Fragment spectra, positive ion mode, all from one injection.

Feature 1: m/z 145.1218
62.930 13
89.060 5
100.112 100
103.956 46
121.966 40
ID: Ion C8H17O2+, likely [M+H]+ of C8H16O2; structure open. Some main peaks are unassigned, so the spectrum may be mixed. Retention 564 s.

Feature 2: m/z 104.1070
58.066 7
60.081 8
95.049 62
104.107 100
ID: Tentative composition C5H14NO+. Retention 570 s.

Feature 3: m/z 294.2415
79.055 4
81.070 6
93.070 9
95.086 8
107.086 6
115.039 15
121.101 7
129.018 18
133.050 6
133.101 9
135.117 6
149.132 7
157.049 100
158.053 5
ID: Tentative composition C18H32NO2+. Another ion of the same compound would help confirm this. Some main peaks are unassigned, so the spectrum may be mixed. Retention 566 s.

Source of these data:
The study covers: Bacteria, Fungi
Instrument: Q Exactive Plus
This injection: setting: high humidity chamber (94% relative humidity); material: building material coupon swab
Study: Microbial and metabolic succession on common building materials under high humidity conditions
